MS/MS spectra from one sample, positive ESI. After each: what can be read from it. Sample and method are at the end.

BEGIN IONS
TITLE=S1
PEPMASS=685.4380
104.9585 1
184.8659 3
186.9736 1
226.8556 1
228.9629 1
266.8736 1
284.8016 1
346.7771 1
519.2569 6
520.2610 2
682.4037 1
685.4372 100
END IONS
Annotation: Ion formula probably C42H63NaO4P+. This ion alone may not settle the call. It comes off at 7.1 min.

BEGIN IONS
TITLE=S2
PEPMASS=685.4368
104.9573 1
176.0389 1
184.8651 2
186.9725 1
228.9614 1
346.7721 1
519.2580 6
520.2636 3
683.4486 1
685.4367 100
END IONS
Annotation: Ion formula C42H63NaO4P+; adduct and structure open. This ion alone may not settle the call. It comes off at 7.1 min.

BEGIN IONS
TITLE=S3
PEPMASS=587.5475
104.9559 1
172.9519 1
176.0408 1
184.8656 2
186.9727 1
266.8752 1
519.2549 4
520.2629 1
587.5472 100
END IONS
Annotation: Likely inorganic or metal-containing ion. This scan alone may not settle the call. Confidence 0.78. It comes off at 7.1 min.

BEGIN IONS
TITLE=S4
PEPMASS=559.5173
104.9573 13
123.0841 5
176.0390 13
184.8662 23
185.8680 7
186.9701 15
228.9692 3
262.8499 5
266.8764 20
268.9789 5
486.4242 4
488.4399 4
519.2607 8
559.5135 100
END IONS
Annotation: Likely inorganic or metal-containing ion. Confidence 0.80. It comes off at 7.4 min.

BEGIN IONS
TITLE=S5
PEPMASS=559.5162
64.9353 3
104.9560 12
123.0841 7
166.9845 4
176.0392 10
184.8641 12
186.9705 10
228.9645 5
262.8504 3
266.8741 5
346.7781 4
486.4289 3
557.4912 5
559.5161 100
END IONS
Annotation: Likely inorganic or metal-containing ion. Confidence 0.80. It comes off at 7.4 min.

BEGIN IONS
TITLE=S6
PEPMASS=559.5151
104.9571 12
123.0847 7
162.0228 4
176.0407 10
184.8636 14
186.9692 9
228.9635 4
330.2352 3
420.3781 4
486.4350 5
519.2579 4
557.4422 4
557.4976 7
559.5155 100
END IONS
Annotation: Likely inorganic or metal-containing ion. Confidence 0.80. It comes off at 7.5 min.

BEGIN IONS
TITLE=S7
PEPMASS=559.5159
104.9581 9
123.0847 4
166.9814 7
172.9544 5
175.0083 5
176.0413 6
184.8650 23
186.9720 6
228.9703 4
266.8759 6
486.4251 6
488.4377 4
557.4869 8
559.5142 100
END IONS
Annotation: Likely inorganic or metal-containing ion. Confidence 0.80. It comes off at 7.5 min.

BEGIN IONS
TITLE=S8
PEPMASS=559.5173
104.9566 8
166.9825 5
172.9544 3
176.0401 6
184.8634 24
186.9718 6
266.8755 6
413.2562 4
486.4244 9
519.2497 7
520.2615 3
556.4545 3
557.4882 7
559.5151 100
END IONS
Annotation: Likely inorganic or metal-containing ion. This scan alone may not settle the call. Confidence 0.78. It comes off at 7.6 min.

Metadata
Sample origin: Paenibacillus
Instrument: impact HD
Study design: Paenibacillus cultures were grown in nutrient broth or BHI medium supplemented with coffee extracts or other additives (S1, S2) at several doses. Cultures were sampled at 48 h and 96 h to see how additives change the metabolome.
Treatment: coffee extract
Medium: Nutrient Broth
Time: 96 h
Material: bacterial culture extract
Study: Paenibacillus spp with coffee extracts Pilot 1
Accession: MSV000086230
